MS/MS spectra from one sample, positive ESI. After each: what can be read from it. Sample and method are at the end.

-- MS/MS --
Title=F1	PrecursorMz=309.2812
1) 93.0690|167 C7H9+
2) 95.0851|146 C7H11+
3) 97.1037|112
4) 109.1007|174 C8H13+
5) 133.1027|112 C10H13+
6) 161.1321|116 C12H17+
7) 163.1513|121
8) 165.1656|138
9) 219.2110|156 C16H27+ (loss of C4H10O2)
10) 245.2278|348 C18H29+ (loss of C2H8O2)
11) 246.2295|119
12) 263.2391|1000 C18H31O+ (loss of C2H6O)
13) 264.2461|166
14) 309.2787|501 C20H37O2+ (precursor)
ID: Ion C20H37O2+, likely [M+H]+ of C20H36O2; structure open. Likely class: Fatty Acyls. Retention time: 441 s.

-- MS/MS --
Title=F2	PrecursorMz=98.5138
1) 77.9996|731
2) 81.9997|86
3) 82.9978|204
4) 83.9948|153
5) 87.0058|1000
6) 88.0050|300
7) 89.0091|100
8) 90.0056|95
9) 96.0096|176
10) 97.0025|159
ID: No annotation. Retention time: 599 s.

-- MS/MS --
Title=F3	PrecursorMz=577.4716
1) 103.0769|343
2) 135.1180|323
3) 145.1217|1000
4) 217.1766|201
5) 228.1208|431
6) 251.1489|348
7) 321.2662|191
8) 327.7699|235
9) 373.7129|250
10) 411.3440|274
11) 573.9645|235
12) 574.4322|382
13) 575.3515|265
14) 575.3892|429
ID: Fragments with one fitting formula: 135.1180 C10H15+, 103.0769 C5H11O2+. Retention time: 451 s.

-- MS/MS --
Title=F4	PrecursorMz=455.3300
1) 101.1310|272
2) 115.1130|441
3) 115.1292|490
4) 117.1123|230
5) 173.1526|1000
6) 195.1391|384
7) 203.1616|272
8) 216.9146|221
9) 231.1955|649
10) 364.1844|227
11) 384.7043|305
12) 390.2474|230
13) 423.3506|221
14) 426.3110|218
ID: Fragments with one fitting formula: 117.1123 C4H13N4+, 101.1310 C7H17+. Retention time: 476 s.

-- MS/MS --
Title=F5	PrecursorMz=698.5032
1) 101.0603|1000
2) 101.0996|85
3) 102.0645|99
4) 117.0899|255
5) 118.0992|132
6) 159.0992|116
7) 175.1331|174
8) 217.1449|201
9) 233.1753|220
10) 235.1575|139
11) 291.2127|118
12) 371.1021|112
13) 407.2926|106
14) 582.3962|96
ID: Fragments with one fitting formula: 118.0992 C4H12N3O+. Retention time: 521 s.

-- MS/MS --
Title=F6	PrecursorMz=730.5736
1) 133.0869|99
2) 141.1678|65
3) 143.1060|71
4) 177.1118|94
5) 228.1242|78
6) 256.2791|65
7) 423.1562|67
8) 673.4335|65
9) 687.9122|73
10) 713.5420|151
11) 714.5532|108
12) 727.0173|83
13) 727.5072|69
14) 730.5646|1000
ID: Ranked ion formulas (unconfirmed): C41H81NO7P+ (53% of fragment height). Neutral losses: NH3 to 713.5420. Retention time: 456 s.

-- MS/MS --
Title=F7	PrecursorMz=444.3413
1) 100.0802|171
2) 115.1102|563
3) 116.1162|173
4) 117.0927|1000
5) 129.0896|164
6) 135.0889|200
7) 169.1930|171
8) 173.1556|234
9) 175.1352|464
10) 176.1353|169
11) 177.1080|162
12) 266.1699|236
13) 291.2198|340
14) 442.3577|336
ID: Fragments with one fitting formula: 169.1930 C12H25+, 117.0927 C6H13O2+. Retention time: 476 s.

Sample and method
Sample origin: Homo sapiens
Instrument: maXis
Preparation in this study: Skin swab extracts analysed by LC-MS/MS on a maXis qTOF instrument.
Material: skin swab extract
Dataset: skin swabs
Tags: skin swabs, lesions
